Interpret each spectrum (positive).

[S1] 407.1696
255.138:122[C17H19O2+] 297.149:128[C19H21O3+] 325.181:126 343.154:230[C20H23O5+ loss of CH2O2 + H2O] 361.166:144[C20H25O6+ loss of CH2O2] 371.146:158 371.190:136 389.157:245 389.207:122 407.169:999[C21H27O8+ (precursor)]
-> C21H27O8+; most likely C21H26O8 as [M+H]+. No structure assigned. Eluted at 6.1 min.

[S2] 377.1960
171.117:244[C13H15+] 285.149:240[C18H21O3+ loss of C3H8O3] 313.144:313[C19H21O4+ loss of C2H8O2] 313.180:408[C20H25O3+ loss of CH2O2 + H2O] 331.154:319[C19H23O5+ loss of C2H6O] 331.191:358[C20H27O4+ loss of CH2O2] 341.176:458 359.149:517 359.186:490[C21H27O5+ loss of H2O] 377.197:999[C21H29O6+ (precursor)]
-> C21H29O6+; most likely C21H28O6 as [M+H]+. No structure assigned. Eluted at 6.9 min.

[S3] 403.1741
119.086:61[C9H11+] 135.081:59[C9H11O+] 157.101:63[C12H13+] 297.149:74[C19H21O3+] 339.159:80[C21H23O4+ loss of CH2O2 + H2O] 341.174:68[C21H25O4+ loss of CH2O3] 357.170:71[C21H25O5+ loss of CH2O2] 385.164:174[C22H25O6+ loss of H2O] 385.211:68 403.174:999[C22H27O7+ (precursor)]
-> Composition C22H27O7+; not identified further. This scan alone may not settle the call. Eluted at 6.4 min.

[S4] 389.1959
283.170:170[C19H23O2+] 297.149:151[C19H21O3+ loss of C3H8O3] 325.144:148[C20H21O4+ loss of C2H8O2] 325.181:232[C21H25O3+ loss of CH2O2 + H2O] 343.154:173[C20H23O5+ loss of C2H6O] 343.187:180 353.174:189[C22H25O4+ loss of 2 H2O] 371.145:261 371.189:329 389.197:999[C22H29O6+ (precursor)]
-> C22H29O6+; most likely C22H28O6 as [M+H]+. No structure assigned. Eluted at 6.9 min.

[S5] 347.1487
171.117:132[C13H15+] 255.138:173[C17H19O2+ loss of C2H4O4] 283.134:177[C18H19O3+ loss of CH2O2 + H2O] 283.169:212 301.144:218[C18H21O4+ loss of CH2O2] 301.180:172 311.164:154 329.138:258[C19H21O5+ loss of H2O] 329.175:354 347.147:999[C19H23O6+ (precursor)]
-> C19H23O6+; most likely C19H22O6 as [M+H]+. No structure assigned. Eluted at 6.4 min.
Possible structures for C19H22O6 [M+H]+ (probability): Gibberellic acid, C=C1CC23CC1(O)CCC2C12C=CC(O)C(C)(C(=O)O1)C2C3C(=O)O 17% | Ponalactone A, CC(C)C1OC(=O)C=C2C1=CC1OC(=O)C3(C)C(O)C4OC4C2(C)C13 6% | other 77%

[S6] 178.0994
81.070:45[C6H9+ loss of C2H8ClNO] 83.086:461[C6H11+ loss of C2H6ClNO] 86.060:95[C4H8NO+ loss of C4H9Cl] 97.101:653[C7H13+ loss of CH4ClNO] 100.076:65[C5H10NO+ loss of C3H7Cl] 100.112:102[C6H14N+ loss of C2H3ClO] 107.086:99 125.096:323 142.123:90[C8H16NO+ loss of HCl] 178.099:999[C8H17ClNO+ (precursor)]
-> Tentatively 8-chlorooctanamide, NC(=O)CCCCCCCCl (C8H16ClNO, [M+H]+). Eluted at 6.6 min.
Possible structures for C8H16ClNO [M+H]+ (probability): 8-chlorooctanamide, NC(=O)CCCCCCCCl 64% | other 36%

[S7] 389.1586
297.149:61[C19H21O3+ loss of H5NaO4] 325.144:79 325.180:57 343.154:91 343.190:58 353.139:64 353.171:52 371.148:158 371.187:89 389.158:999[C19H26NaO7+ (precursor)]
-> Ion formula probably C19H26NaO7+. Eluted at 6.1 min.

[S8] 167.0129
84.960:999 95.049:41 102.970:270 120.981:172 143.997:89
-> Likely inorganic or metal-containing ion. Eluted at 7.0 min.

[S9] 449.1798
109.065:109[C7H9O+] 161.097:115[C11H13O+] 339.160:120[C21H23O4+] 367.151:120 385.160:114 385.208:114 403.173:118 413.162:131 431.165:190 449.181:999[C23H29O9+ (precursor)]
-> C23H29O9+; most likely C23H28O9 as [M+H]+. No structure assigned. This scan alone may not settle the call. Eluted at 6.0 min.

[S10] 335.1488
229.123:237[C15H17O2+] 243.138:278[C16H19O2+ loss of C2H4O4] 271.133:338[C17H19O3+ loss of CH2O2 + H2O] 271.169:426 289.144:380[C17H21O4+ loss of CH2O2] 289.180:299 299.165:322 317.138:455[C18H21O5+ loss of H2O] 317.175:483 335.148:999[C18H23O6+ (precursor)]
-> C18H23O6+; most likely C18H22O6 as [M+H]+. No structure assigned. Eluted at 6.7 min.

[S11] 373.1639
95.086:53[C7H11+] 215.120:60 233.129:136 281.154:76[C19H21O2+ loss of C2H4O4] 309.154:60 309.182:62 327.160:86[C20H23O4+ loss of CH2O2] 355.153:134 355.193:93 373.163:999[C21H25O6+ (precursor)]
-> Ion formula probably C21H25O6+. Possibly formed in the source. Eluted at 6.7 min.

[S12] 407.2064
297.149:524[C19H21O3+] 325.150:517 325.181:511[C21H25O3+ loss of CH6O4] 343.154:847[C20H23O5+ loss of C2H8O2] 343.191:499[C21H27O4+ loss of CH2O2 + H2O] 361.165:558[C20H25O6+ loss of C2H6O] 371.145:551 371.190:532 389.155:996 407.209:999[C22H31O7+ (precursor)]
-> C22H31O7+; most likely C22H30O7 as [M+H]+. No structure assigned. Eluted at 6.3 min.

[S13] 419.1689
107.086:67[C8H11+] 313.144:72[C19H21O4+] 327.160:85[C20H23O4+ loss of C2H4O4] 355.155:79[C21H23O5+ loss of CH2O2 + H2O] 355.190:75 373.163:92 383.188:85 401.154:154 401.206:112 419.168:999[C22H27O8+ (precursor)]
-> Ion formula probably C22H27O8+. This scan alone may not settle the call. Eluted at 6.3 min.

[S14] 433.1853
133.101:73[C10H13+] 157.102:73[C12H13+] 323.165:74[C21H23O3+] 341.177:82 369.168:106 387.181:95[C22H27O6+ loss of CH2O2] 397.160:87 415.167:131 415.223:122 433.185:999[C23H29O8+ (precursor)]
-> C23H29O8+; most likely C23H28O8 as [M+H]+. No structure assigned. Eluted at 6.7 min.

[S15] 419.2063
109.065:300[C7H9O+] 133.102:302[C10H13+] 309.149:312[C20H21O3+] 337.180:342[C22H25O3+ loss of CH6O4] 355.191:388[C22H27O4+ loss of CH2O2 + H2O] 373.161:420 383.187:381[C23H27O5+ loss of 2 H2O] 401.152:674 401.203:481 419.208:999[C23H31O7+ (precursor)]
-> Composition C23H31O7+; not identified further. Eluted at 6.8 min.

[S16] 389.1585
119.086:58[C9H11+] 297.149:64[C19H21O3+ loss of H5NaO4] 297.186:58 325.180:82 343.154:73 343.191:57 353.176:90 371.148:124 371.187:106 389.158:999[C19H26NaO7+ (precursor)]
-> Ion formula probably C19H26NaO7+. Eluted at 6.5 min.

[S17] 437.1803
93.070:150[C7H9+] 119.086:153[C9H11+] 313.145:159[C19H21O4+] 327.160:169[C20H23O4+] 355.154:184[C21H23O5+ loss of CH6O4] 373.161:196 373.208:157 401.207:162 419.164:313 437.181:999[C22H29O9+ (precursor)]
-> C22H29O9+; most likely C22H28O9 as [M+H]+. No structure assigned. Likely class: Prenol lipids. Eluted at 6.2 min.

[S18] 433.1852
109.065:109[C7H9O+] 119.086:116[C9H11+] 157.101:109[C12H13+] 309.149:113[C20H21O3+] 341.176:109 369.170:177[C22H25O5+ loss of CH2O2 + H2O] 387.184:109 397.160:115 415.174:243 433.186:999[C23H29O8+ (precursor)]
-> C23H29O8+; most likely C23H28O8 as [M+H]+. No structure assigned. This scan alone may not settle the call. Eluted at 6.0 min.
Possible structures for C23H28O8 [M+H]+ (probability): CC1(C)OC(=O)C=CC2(C)C1CC(=O)C1(C)C2CCC2(C)C(C(=O)O)OC(=O)C3OC321 12% | other 88%

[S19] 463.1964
81.070:105[C6H9+] 109.065:123[C7H9O+] 135.081:107[C9H11O+] 157.101:120[C12H13+] 161.096:109[C11H13O+] 173.096:111[C12H13O+] 321.149:126[C21H21O3+] 399.180:125[C23H27O6+ loss of CH2O2 + H2O] 445.181:215 463.197:999[C24H31O9+ (precursor)]
-> Ion formula probably C24H31O9+. Eluted at 6.6 min.
Possible structures for C24H30O9 [M+H]+ (probability): C=C1C(=O)OC2C1C(OC(=O)C(C)=CC)C(OC(C)=O)C(C)(O)C1C(OC(C)=O)C=C(C)C21 15% | CC(=O)OC1CC(OC(C)=O)C2(C)C=CC(=O)C(C)C2C(O)C23OC2(C)C(=O)OC3C=C1C 4% | other 81%

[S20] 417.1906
107.086:103[C8H11+] 109.065:90[C7H9O+] 157.102:96[C12H13+] 171.117:91[C13H15+] 209.132:94[C16H17+] 353.175:173[C22H25O4+ loss of CH2O2 + H2O] 381.168:110 399.140:86 399.182:194 417.192:999[C23H29O7+ (precursor)]
-> Composition C23H29O7+; not identified further. Eluted at 6.5 min.

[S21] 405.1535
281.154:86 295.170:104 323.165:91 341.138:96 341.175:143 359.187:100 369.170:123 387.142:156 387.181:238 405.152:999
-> Losses from the precursor: H2O to 387.142, CH2O2 + H2O to 341.138. Eluted at 6.2 min.

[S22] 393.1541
255.138:136[C17H19O2+] 301.144:129[C18H21O4+ loss of C2H4O4] 311.164:148 329.138:196[C19H21O5+ loss of CH2O2 + H2O] 329.175:213 347.149:177[C19H23O6+ loss of CH2O2] 357.171:169 375.143:319 375.182:204 393.153:999[C20H25O8+ (precursor)]
-> C20H25O8+; most likely C20H24O8 as [M+H]+. No structure assigned. Eluted at 6.0 min.

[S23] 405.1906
119.086:530[C9H11+] 255.139:533[C17H19O2+] 283.170:624[C19H23O2+] 325.181:667[C21H25O3+ loss of CH4O4] 343.156:753 343.187:685 361.165:643[C20H25O6+ loss of C2H4O] 371.186:771 389.153:999 389.204:817
-> Ion formula probably C22H29O7+. Eluted at 6.9 min.

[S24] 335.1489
159.117:230[C12H15+] 229.123:273[C15H17O2+] 243.138:340[C16H19O2+ loss of C2H4O4] 271.133:378[C17H19O3+ loss of CH2O2 + H2O] 271.169:257 289.144:703[C17H21O4+ loss of CH2O2] 299.164:254 317.138:416[C18H21O5+ loss of H2O] 317.175:412 335.148:999[C18H23O6+ (precursor)]
-> C18H23O6+; most likely C18H22O6 as [M+H]+. No structure assigned. Eluted at 6.2 min.

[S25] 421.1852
255.138:111[C17H19O2+] 297.149:128[C19H21O3+] 329.175:109[C20H25O4+ loss of C2H4O4] 339.159:136[C21H23O4+ loss of CH6O4] 343.155:113[C20H23O5+ loss of C2H6O3] 357.170:219[C21H25O5+ loss of CH2O2 + H2O] 375.181:121[C21H27O6+ loss of CH2O2] 385.161:169 403.173:265 421.184:999[C22H29O8+ (precursor)]
-> C22H29O8+; most likely C22H28O8 as [M+H]+. No structure assigned. Eluted at 6.6 min.
Possible structures for C22H28O8 [M+H]+ (probability): CC1CC12C(=O)C1=C(C(=O)C2O)C2(C)CCCC(C)(CC(=O)O)C2C(O)C1OC=O 10% | other 90%

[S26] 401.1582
95.086:284[C7H11+] 107.086:329[C8H11+] 119.085:304[C9H11+] 311.165:315 331.209:293 339.159:536 339.197:312 357.170:290 385.165:999 385.204:299
-> Ion formula probably C20H26NaO7+. This scan alone may not settle the call. Eluted at 6.5 min.

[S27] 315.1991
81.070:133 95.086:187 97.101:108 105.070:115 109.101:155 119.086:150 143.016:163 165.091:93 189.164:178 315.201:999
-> Candidate ion formulas, none certain: C17H31O3S+ (97% of fragment height). If C17H31O3S+: main product ions: 189.164 C14H21+, 165.091 C10H13O2+, 143.016 C6H7O2S+, 119.086 C9H11+, 109.101 C8H13+, 105.070 C8H9+, 97.101 C7H13+, 95.086 C7H11+, 81.070 C6H9+. Eluted at 6.1 min.

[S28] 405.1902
281.154:154[C19H21O2+] 295.170:170[C20H23O2+] 323.164:180[C21H23O3+ loss of CH6O4] 341.138:188[C20H21O5+ loss of C2H8O2] 341.176:275[C21H25O4+ loss of CH2O2 + H2O] 359.148:159 369.170:204[C22H25O5+ loss of 2 H2O] 387.142:255 387.181:385[C22H27O6+ loss of H2O] 405.191:999[C22H29O7+ (precursor)]
-> C22H29O7+; most likely C22H28O7 as [M+H]+. No structure assigned. Eluted at 6.2 min.

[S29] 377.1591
171.117:108[C13H15+] 271.133:145[C17H19O3+] 285.149:126[C18H21O3+ loss of C2H4O4] 313.143:139[C19H21O4+ loss of CH2O2 + H2O] 313.180:190 331.154:211[C19H23O5+ loss of CH2O2] 341.176:155 359.149:241[C20H23O6+ loss of H2O] 359.187:240 377.158:999[C20H25O7+ (precursor)]
-> Tentatively Ailanthone, C=C1C(O)C2(O)OCC34C(CC5C(C)=CC(=O)C(O)C5(C)C23)OC(=O)CC14 or a related isomer (C20H24O7, [M+H]+). Eluted at 6.8 min.

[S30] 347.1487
199.112:119[C14H15O+] 241.122:138[C16H17O2+] 255.138:165[C17H19O2+ loss of C2H4O4] 283.135:185 283.170:110 301.144:237[C18H21O4+ loss of CH2O2] 311.165:131 329.139:253[C19H21O5+ loss of H2O] 329.176:220 347.148:999[C19H23O6+ (precursor)]
-> C19H23O6+; most likely C19H22O6 as [M+H]+. No structure assigned. Eluted at 5.9 min.
Possible structures for C19H22O6 [M+H]+ (probability): Gibberellic acid, C=C1CC23CC1(O)CCC2C12C=CC(O)C(C)(C(=O)O1)C2C3C(=O)O 9% | Ponalactone A, CC(C)C1OC(=O)C=C2C1=CC1OC(=O)C3(C)C(O)C4OC4C2(C)C13 6% | other 85%

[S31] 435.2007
107.086:252[C8H11+] 119.086:287[C9H11+] 283.133:265[C18H19O3+] 325.181:324[C21H25O3+] 353.175:392[C22H25O4+ loss of CH6O4] 371.186:446[C22H27O5+ loss of CH2O2 + H2O] 399.184:362 417.152:370 417.198:516 435.206:999[C23H31O8+ (precursor)]
-> C23H31O8+; most likely C23H30O8 as [M+H]+. No structure assigned. This scan alone may not settle the call. Eluted at 6.2 min.

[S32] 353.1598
187.112:474[C13H15O+] 229.122:479[C15H17O2+] 235.091:550 275.126:517 289.144:797[C17H21O4+ loss of CH2O2 + H2O] 307.154:503[C17H23O5+ loss of CH2O2] 317.136:696 335.148:999 335.186:594 353.160:977[C18H25O7+ (precursor)]
-> C18H25O7+; most likely C18H24O7 as [M+H]+. No structure assigned. Eluted at 6.6 min.

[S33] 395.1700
243.138:326[C16H19O2+] 271.133:334[C17H19O3+] 285.148:430[C18H21O3+] 289.144:313[C17H21O4+] 303.159:314[C18H23O4+ loss of C2H4O4] 313.143:479[C19H21O4+ loss of CH6O4] 331.154:569[C19H23O5+ loss of CH2O2 + H2O] 359.149:491[C20H23O6+ loss of 2 H2O] 377.157:622 395.169:999[C20H27O8+ (precursor)]
-> C20H27O8+; most likely C20H26O8 as [M+H]+. No structure assigned. Eluted at 6.0 min.

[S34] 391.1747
149.024:999[C8H5O3+] 167.034:112[C8H7O4+] 299.165:65[C19H23O3+ loss of C2H4O4] 309.149:63[C20H21O3+ loss of CH6O4] 327.159:91[C20H23O4+ loss of CH2O2 + H2O] 345.171:82[C20H25O5+ loss of CH2O2] 355.156:68 373.163:147 373.208:70 391.174:523[C21H27O7+ (precursor)]
-> C21H27O7+; most likely C21H26O7 as [M+H]+. No structure assigned. Eluted at 6.8 min.

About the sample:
Source given for the study: environmental samples
Mass spectrometer: Q Exactive
Study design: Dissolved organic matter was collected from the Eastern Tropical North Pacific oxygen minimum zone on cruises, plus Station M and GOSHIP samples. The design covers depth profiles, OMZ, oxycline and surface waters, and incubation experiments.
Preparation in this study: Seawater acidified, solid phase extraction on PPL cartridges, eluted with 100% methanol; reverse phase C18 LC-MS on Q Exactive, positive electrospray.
Extract: solid phase extraction (PPL), methanol
Method: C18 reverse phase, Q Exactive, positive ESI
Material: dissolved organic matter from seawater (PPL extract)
Data set: Lab ETNP 2017 and 2018
